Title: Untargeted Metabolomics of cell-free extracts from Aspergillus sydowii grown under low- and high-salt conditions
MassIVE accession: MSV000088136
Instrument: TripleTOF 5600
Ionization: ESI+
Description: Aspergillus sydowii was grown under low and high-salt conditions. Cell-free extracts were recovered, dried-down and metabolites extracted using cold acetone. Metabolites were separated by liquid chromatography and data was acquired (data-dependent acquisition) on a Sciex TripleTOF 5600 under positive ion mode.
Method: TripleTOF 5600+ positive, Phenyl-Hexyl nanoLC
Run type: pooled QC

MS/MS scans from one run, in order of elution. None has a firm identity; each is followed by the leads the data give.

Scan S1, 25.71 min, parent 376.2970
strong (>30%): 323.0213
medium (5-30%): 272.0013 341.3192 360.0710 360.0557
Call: The ion is C22H43KNO+. Another ion of the same compound would help confirm this.

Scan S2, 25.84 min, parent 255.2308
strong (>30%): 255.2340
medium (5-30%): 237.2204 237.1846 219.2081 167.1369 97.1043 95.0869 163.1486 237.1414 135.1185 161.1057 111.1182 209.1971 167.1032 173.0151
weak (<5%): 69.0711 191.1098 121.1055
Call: Tentatively the lipid FA 16:1 (C16H30O2, [M+H]+).

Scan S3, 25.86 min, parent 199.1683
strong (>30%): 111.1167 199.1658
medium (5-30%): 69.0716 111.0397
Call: Formula candidates: C12H23O2+ (score 0.60, explains 73%). If C12H23O2+: assigned ions: 111.1167 C8H15+, 69.0716 C5H9+. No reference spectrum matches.

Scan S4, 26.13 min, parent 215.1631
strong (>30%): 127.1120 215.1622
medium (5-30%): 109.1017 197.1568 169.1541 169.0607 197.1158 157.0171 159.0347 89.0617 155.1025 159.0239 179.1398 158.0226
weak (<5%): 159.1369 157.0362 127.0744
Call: Tentative composition C12H23O3+. This scan alone may not settle the call.
Peak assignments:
109.1017 C8H13+
127.0744 C7H11O2+
127.1120 C8H15O+
159.1369 C9H19O2+

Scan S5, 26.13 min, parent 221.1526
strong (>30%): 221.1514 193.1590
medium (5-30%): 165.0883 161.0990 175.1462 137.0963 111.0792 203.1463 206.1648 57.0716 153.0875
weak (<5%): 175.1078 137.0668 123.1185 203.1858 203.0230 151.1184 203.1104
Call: Precursor loses CO to 193.1590. Fragments with one fitting formula: 123.1185 C9H15+, 57.0716 C4H9+. Formula: undetermined. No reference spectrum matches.

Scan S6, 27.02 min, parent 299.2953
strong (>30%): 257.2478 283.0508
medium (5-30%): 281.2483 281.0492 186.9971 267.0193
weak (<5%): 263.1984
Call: Tentatively Isopropyl palmitate, CCCCCCCCCCCCCCCC(=O)OC(C)C or a related isomer (C19H38O2, [M+H]+).
Structure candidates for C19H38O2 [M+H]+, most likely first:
Isopropyl palmitate, CCCCCCCCCCCCCCCC(=O)OC(C)C (0.54)
Propyl palmitate, CCCCCCCCCCCCCCCC(=O)OCCC (0.12)
FA 19:0, CCCCCCCCCCCCCCCCCCC(=O)O (0.05)
not listed (0.29)
Peak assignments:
257.2478 C16H33O2+

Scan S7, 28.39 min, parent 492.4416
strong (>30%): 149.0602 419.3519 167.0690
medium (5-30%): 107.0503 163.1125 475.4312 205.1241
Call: Tentatively octadecyl 3-(3-tert-butyl-4-hydroxyphenyl)propanoate, CCCCCCCCCCCCCCCCCCOC(=O)CCc1ccc(O)c(C(C)(C)C)c1 or a related isomer (C31H54O3, [M+NH4]+).
Structure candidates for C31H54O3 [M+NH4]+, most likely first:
octadecyl 3-(3-tert-butyl-4-hydroxyphenyl)propanoate, CCCCCCCCCCCCCCCCCCOC(=O)CCc1ccc(O)c(C(C)(C)C)c1 (0.70)
tetradecyl 3-(3,5-ditert-butyl-4-hydroxyphenyl)propanoate, CCCCCCCCCCCCCCOC(=O)CCc1cc(C(C)(C)C)c(O)c(C(C)(C)C)c1 (0.04)
not listed (0.26)
Peak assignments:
107.0503 C7H7O+
149.0602 C9H9O2+
163.1125 C11H15O+
167.0690 C9H11O3+
205.1241 C13H17O2+
419.3519 C27H47O3+
